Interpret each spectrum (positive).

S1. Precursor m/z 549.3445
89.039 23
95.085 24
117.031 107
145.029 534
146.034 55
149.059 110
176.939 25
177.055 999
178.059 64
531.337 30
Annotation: Likely formula C31H48O8 ([M+H]+, ion C31H49O8+). Estimated probability 0.82. Retention time: 4.3 min.
Peak assignments: 177.055 = C10H9O3+; 149.059 = C9H9O2+; 145.029 = C9H5O2+

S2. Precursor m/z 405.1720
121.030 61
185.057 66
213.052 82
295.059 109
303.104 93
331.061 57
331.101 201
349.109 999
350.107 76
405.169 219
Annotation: Likely osajin, CC(C)=CCc1c2c(c3occ(-c4ccc(O)cc4)c(=O)c3c1O)C=CC(C)(C)O2 or a close isomer (C25H24O5, [M+H]+). Estimated probability 0.85. Retention time: 4.5 min.
Peak assignments: 405.169 = C25H25O5+ precursor; 349.109 = C21H17O5+ (loss of C4H8); 303.104 = C20H15O3+ (loss of C5H10O2); 295.059 = C17H11O5+ (loss of C8H14); 213.052 = C13H9O3+ (loss of C12H16O2); 121.030 = C7H5O2+
Possible structures for C25H24O5 [M+H]+ (probability): 44% osajin, CC(C)=CCc1c2c(c3occ(-c4ccc(O)cc4)c(=O)c3c1O)C=CC(C)(C)O2; 3% Warangalone, CC(C)=CCc1c2c(c(O)c3c(=O)c(-c4ccc(O)cc4)coc13)C=CC(C)(C)O2; 53% none of these

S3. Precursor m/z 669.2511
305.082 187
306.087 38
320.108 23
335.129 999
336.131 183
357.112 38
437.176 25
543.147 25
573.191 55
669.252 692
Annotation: [2M+H]+ of C21H18O4; a weak lead is Isopongaflavone, COc1cc2c(c3oc(-c4ccccc4)cc(=O)c13)C=CC(C)(C)O2 or something close to it. This ion alone may not settle the call. Estimated probability 0.63. Retention time: 4.2 min.
Peak assignments: 669.252 = C42H37O8+ precursor; 573.191 = C36H29O7+ (loss of C6H8O); 335.129 = C21H19O4+; 305.082 = C19H13O4+

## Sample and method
Instrument: Maxis II HD Bruker q-TOF
Sample metadata: material: 5-(hydroxymethyl)-2-(2-hydroxy-6-methylheptan-2-yl)phenol; run type: standard
Study: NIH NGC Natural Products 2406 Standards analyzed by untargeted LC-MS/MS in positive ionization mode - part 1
Tags: Natural Products, NIH, Standards, Spectral libraries, Pure compounds
